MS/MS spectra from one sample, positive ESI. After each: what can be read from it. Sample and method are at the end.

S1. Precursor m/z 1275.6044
169.0489:100[C8H9O4+] 331.1020:88[C14H19O9+] 439.3571:31[C30H47O2+] 109.0277:28[C6H5O2+] 457.3677:25[C30H49O3+] 271.0806:22[C12H15O7+] 421.3464:18 332.1056:14 211.0597:11[C10H11O5+] 440.3607:10 170.0522:9 458.3714:8 141.0172:7[C6H5O4+] 422.3506:6
Interpretation: Likely Soyasaponin Af, CC(=O)OCC1OC(OC2C(O)COC(OC3C(O)C(C)(C)CC4C5=CCC6C7(C)CCC(OC8OC(C(=O)O)C(O)C(O)C8OC8OC(CO)C(O)C(O)C8O)C(C)(CO)C7CCC6(C)C5(C)CCC43C)C2O)C(OC(C)=O)C(OC(C)=O)C1OC(C)=O or a close isomer (C61H94O28, [M+H]+). Likely class: Organooxygen compounds. Confidence 0.78. It comes off at 5.0 min.
Ranked candidates for C61H94O28 [M+H]+: Soyasaponin Af, CC(=O)OCC1OC(OC2C(O)COC(OC3C(O)C(C)(C)CC4C5=CCC6C7(C)CCC(OC8OC(C(=O)O)C(O)C(O)C8OC8OC(CO)C(O)C(O)C8O)C(C)(CO)C7CCC6(C)C5(C)CCC43C)C2O)C(OC(C)=O)C(OC(C)=O)C1OC(C)=O (0.78); other (0.22)

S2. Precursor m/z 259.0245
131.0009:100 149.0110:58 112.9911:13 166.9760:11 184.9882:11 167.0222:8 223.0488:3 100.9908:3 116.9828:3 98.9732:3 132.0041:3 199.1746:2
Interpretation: Likely metal adduct ion. Confidence 0.82. It comes off at 5.1 min.

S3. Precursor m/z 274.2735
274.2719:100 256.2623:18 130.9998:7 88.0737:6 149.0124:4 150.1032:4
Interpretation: Ion formula C16H36NO2+; adduct and structure open. It comes off at 5.2 min.

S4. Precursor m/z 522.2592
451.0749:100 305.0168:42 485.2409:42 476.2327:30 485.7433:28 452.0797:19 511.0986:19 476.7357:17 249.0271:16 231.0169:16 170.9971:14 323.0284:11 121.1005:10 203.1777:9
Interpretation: Low-mass fragments fit 121.1005 C9H13+. It comes off at 5.3 min.

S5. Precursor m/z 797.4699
423.3621:100[C30H47O+] 441.3733:75[C30H49O2+] 141.0170:44[C6H5O4+] 424.3647:32 203.1782:24[C15H23+] 442.3764:23 217.1951:19[C16H25+] 163.0592:16[C6H11O5+] 405.3504:15[C30H45+] 221.1906:13[C15H25O+] 159.0281:12[C6H7O5+] 145.0487:11[C6H9O4+] 247.2057:11[C17H27O+] 177.1631:10[C13H21+]
Interpretation: Tentatively Soyasaponin III, CC1(C)CC(O)C2(C)CCC3(C)C(=CCC4C5(C)CCC(OC6OC(C(=O)O)C(O)C(O)C6OC6OC(CO)C(O)C(O)C6O)C(C)(CO)C5CCC43C)C2C1 or a related isomer (C42H68O14, [M+H]+). Likely class: Prenol lipids. Confidence 0.69. It comes off at 5.3 min.
Ranked candidates for C42H68O14 [M+H]+: Soyasaponin III, CC1(C)CC(O)C2(C)CCC3(C)C(=CCC4C5(C)CCC(OC6OC(C(=O)O)C(O)C(O)C6OC6OC(CO)C(O)C(O)C6O)C(C)(CO)C5CCC43C)C2C1 (0.69); CC1(C)CC2C3=CCC4C5(C)CCC(OC6OC(C(=O)O)C(O)C(O)C6OC6OC(CO)C(O)C(O)C6O)C(C)(CO)C5CCC4(C)C3(C)CCC2(C)CC1O (0.07); other (0.24)

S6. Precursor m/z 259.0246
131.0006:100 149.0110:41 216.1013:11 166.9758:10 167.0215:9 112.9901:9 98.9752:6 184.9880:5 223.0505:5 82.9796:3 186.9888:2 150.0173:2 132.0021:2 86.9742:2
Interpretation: Likely metal adduct ion. Confidence 0.82. It comes off at 5.4 min.

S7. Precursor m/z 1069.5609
423.3620:100[C30H47O+] 424.3655:31 145.0483:30[C6H9O4+] 405.3509:23[C30H45+] 567.4045:13 127.0381:9[C6H7O3+] 599.3953:9 217.1945:8[C16H25+] 141.0169:8[C6H5O4+] 147.0639:8[C6H11O4+] 129.0536:6[C6H9O3+] 406.3540:6 441.3726:6[C30H49O2+] 203.1780:5[C15H23+]
Interpretation: Likely Soyasaponin bg, CC1=C(O)C(=O)CC(OC2CC(C)(C)CC3C4=CCC5C6(C)CCC(OC7OC(C(=O)O)C(O)C(O)C7OC7OC(CO)C(O)C(O)C7OC7OC(C)C(O)C(O)C7O)C(C)(CO)C6CCC5(C)C4(C)CCC23C)O1 or a close isomer (C54H84O21, [M+H]+). Confidence 0.72. It comes off at 5.5 min.
Ranked candidates for C54H84O21 [M+H]+: Soyasaponin bg, CC1=C(O)C(=O)CC(OC2CC(C)(C)CC3C4=CCC5C6(C)CCC(OC7OC(C(=O)O)C(O)C(O)C7OC7OC(CO)C(O)C(O)C7OC7OC(C)C(O)C(O)C7O)C(C)(CO)C6CCC5(C)C4(C)CCC23C)O1 (0.72); other (0.28)

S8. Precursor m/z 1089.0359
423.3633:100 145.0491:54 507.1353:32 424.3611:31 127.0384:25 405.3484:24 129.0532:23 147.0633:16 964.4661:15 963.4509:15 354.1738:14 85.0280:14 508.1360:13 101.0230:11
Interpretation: Low-mass fragments fit 101.0230 C4H5O3+, 85.0280 C4H5O2+. It comes off at 5.5 min.

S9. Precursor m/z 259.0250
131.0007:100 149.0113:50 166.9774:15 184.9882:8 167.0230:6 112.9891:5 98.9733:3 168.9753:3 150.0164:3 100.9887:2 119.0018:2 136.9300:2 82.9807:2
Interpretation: Likely metal adduct ion. Confidence 0.82. It comes off at 5.6 min.

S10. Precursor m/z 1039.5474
423.3621:100[C30H47O+] 424.3652:31 405.3504:24[C30H45+] 145.0487:21[C6H9O4+] 567.4040:13 217.1921:8[C16H25+] 127.0354:8 599.3954:8 147.0625:8 203.1766:7[C15H23+] 406.3569:7 441.3766:7 407.3680:6[C30H47+] 425.3647:6
Interpretation: Likely 3-Rha(1-2)Ara(1-2)GluA-22-DDMP Soyasaponenol B (NMR), CC1=C(O)C(=O)CC(OC2CC(C)(C)CC3C4=CCC5C6(C)CCC(OC7OC(C(=O)O)C(O)C(O)C7OC7OCC(O)C(O)C7OC7OC(C)C(O)C(O)C7O)C(C)(CO)C6CCC5(C)C4(C)CCC23C)O1 or a close isomer (C53H82O20, [M+H]+). Likely class: Organooxygen compounds. Confidence 0.80. It comes off at 5.6 min.
Ranked candidates for C53H82O20 [M+H]+: 3-Rha(1-2)Ara(1-2)GluA-22-DDMP Soyasaponenol B (NMR), CC1=C(O)C(=O)CC(OC2CC(C)(C)CC3C4=CCC5C6(C)CCC(OC7OC(C(=O)O)C(O)C(O)C7OC7OCC(O)C(O)C7OC7OC(C)C(O)C(O)C7O)C(C)(CO)C6CCC5(C)C4(C)CCC23C)O1 (0.80); other (0.20)

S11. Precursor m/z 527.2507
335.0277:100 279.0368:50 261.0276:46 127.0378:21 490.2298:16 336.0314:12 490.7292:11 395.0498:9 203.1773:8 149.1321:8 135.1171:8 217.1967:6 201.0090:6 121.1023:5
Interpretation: Low-mass fragments fit 149.1321 C11H17+, 135.1171 C10H15+. It comes off at 5.7 min.

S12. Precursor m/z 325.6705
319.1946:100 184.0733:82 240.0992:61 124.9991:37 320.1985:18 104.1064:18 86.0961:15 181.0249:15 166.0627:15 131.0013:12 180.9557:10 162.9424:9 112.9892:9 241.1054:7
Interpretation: Low-mass fragments fit 104.1064 C5H14NO+, 86.0961 C5H12N+. It comes off at 6.1 min.

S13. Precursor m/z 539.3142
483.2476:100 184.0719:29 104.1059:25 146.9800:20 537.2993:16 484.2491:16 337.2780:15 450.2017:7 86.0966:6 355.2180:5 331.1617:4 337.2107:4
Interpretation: Losses from the precursor: C4H8 to 483.2476. Low-mass fragments fit 104.1059 C5H14NO+, 86.0966 C5H12N+. Candidate ion formulas, none certain: C28H47N2O6S+ 0.11. It comes off at 6.3 min.

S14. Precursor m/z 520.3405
184.0723:100[C5H15NO4P+] 520.3382:21[precursor] 104.1064:18[C5H14NO+] 185.0760:10 426.1987:10 502.3286:6[C26H49NO6P+ (loss of H2O)] 86.0953:6[C5H12N+] 131.0018:5 427.1993:4 459.2491:4 146.9800:4 124.9993:4 313.2725:3 405.1563:3
Interpretation: Likely formula C26H50NO7P ([M+H]+, ion C26H51NO7P+). Likely class: Glycerophospholipids. Confidence 0.95. It comes off at 6.3 min.

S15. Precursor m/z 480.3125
308.2932:100[C20H38NO+ (loss of C3H9O6P)] 309.2957:27 184.0732:19 104.1064:17[C5H14NO+] 125.0019:10 339.1590:9 437.2826:6 149.0112:6 185.0769:6 306.2797:5[C20H36NO+ (loss of C3H11O6P)]
Interpretation: Tentatively GP-NAE 18:1, CCCCCCCCC=CCCCCCCCC(=O)NCCOP(=O)(O)OCC(O)CO or a related isomer (C23H46NO7P, [M+H]+). Likely class: Glycerophospholipids. Confidence 0.59. It comes off at 6.4 min.
Ranked candidates for C23H46NO7P [M+H]+: GP-NAE 18:1, CCCCCCCCC=CCCCCCCCC(=O)NCCOP(=O)(O)OCC(O)CO (0.59); other (0.41)

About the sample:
Sample origin: Mus musculus
MS platform: maXis
Study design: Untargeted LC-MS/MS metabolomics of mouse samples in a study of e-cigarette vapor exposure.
Extract: methanol
Method: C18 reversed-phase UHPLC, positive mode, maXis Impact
Data set: SEED - - E-cig
Tags: E-cig vapor, mouse, untargeted, metabolome
